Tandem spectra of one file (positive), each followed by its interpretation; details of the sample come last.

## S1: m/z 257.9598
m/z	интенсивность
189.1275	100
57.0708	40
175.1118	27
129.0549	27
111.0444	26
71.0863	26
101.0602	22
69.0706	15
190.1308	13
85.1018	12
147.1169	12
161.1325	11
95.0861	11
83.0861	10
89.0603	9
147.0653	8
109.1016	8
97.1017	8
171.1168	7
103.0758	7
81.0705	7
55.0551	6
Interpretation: Unassigned. It comes off at 8.5 min.

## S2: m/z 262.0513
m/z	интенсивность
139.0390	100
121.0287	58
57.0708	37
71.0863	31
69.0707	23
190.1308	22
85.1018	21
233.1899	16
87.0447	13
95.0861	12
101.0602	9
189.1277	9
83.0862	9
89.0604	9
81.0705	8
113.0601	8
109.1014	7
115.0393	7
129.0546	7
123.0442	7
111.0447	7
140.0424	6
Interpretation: By mass alone: 123.0442 C7H7O2+, 115.0393 C5H7O3+, 113.0601 C6H9O2+, 111.0447 C6H7O2+, 101.0602 C5H9O2+, 89.0604 C4H9O2+, 87.0447 C4H7O2+, 83.0862 C6H11+, 81.0705 C6H9+, 71.0863 C5H11+, 69.0707 C5H9+. It comes off at 8.5 min.

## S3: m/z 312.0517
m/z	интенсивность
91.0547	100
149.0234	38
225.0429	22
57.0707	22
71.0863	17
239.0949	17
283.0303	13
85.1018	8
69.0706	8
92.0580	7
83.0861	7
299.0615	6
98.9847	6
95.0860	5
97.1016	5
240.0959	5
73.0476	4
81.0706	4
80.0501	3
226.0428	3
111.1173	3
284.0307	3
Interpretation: By mass alone: 97.1016 C7H13+, 95.0860 C7H11+, 91.0547 C7H7+, 85.1018 C6H13+, 83.0861 C6H11+, 71.0863 C5H11+, 69.0706 C5H9+. Commonly read as 91.0547 (benzyl or tropylium), though other structures fit. It comes off at 8.5 min.

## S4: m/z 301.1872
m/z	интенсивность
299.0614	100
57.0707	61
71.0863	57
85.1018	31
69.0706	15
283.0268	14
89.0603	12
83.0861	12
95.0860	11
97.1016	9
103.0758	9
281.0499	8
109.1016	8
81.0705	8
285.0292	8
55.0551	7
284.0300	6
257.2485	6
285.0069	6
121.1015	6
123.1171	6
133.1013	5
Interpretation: By mass alone: 133.1013 C10H13+, 123.1171 C9H15+, 121.1015 C9H13+, 109.1016 C8H13+, 103.0758 C5H11O2+, 97.1016 C7H13+, 95.0860 C7H11+, 89.0603 C4H9O2+, 85.1018 C6H13+, 83.0861 C6H11+, 81.0705 C6H9+, 71.0863 C5H11+, 69.0706 C5H9+. It comes off at 8.5 min.

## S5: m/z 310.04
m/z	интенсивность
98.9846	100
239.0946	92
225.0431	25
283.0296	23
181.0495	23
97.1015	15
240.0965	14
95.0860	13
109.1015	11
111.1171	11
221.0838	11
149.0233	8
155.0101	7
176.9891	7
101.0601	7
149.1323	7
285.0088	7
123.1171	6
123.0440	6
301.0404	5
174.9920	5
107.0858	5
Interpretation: By mass alone: 109.1015 C8H13+, 107.0858 C8H11+, 101.0601 C5H9O2+, 97.1015 C7H13+, 95.0860 C7H11+. It comes off at 8.5 min.

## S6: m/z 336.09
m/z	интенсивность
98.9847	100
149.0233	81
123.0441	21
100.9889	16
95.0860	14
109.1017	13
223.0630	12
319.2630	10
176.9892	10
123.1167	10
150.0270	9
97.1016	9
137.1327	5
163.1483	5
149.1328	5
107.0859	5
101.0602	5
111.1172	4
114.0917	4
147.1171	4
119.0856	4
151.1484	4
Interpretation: By mass alone: 123.1167 C9H15+, 109.1017 C8H13+, 97.1016 C7H13+, 95.0860 C7H11+. It comes off at 8.5 min.

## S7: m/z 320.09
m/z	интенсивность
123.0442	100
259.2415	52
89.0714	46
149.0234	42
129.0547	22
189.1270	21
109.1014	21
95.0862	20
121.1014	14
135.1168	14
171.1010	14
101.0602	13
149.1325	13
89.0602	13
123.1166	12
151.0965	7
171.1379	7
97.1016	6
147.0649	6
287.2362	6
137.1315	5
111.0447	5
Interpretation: By mass alone: 135.1168 C10H15+, 123.0442 C7H7O2+, 121.1014 C9H13+, 109.1014 C8H13+, 101.0602 C5H9O2+, 97.1016 C7H13+, 95.0862 C7H11+, 89.0714 C3H9N2O+, 89.0602 C4H9O2+. It comes off at 8.5 min.

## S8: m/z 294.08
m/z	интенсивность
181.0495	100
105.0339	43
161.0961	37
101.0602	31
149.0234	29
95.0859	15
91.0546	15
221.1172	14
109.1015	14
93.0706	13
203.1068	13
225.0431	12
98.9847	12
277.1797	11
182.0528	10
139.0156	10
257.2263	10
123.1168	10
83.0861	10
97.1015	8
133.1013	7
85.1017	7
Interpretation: By mass alone: 133.1013 C10H13+, 109.1015 C8H13+, 101.0602 C5H9O2+, 97.1015 C7H13+, 95.0859 C7H11+, 93.0706 C7H9+, 91.0546 C7H7+, 85.1017 C6H13+, 83.0861 C6H11+. It comes off at 8.5 min.

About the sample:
Source: Theonella swinhoei
Acquired on: Q Exactive
Study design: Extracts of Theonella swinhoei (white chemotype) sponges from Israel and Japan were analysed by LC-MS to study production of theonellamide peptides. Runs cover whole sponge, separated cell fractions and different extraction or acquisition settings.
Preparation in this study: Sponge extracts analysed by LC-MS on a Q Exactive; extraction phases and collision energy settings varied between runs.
Study: Theonella swinhoei (white chemotype)
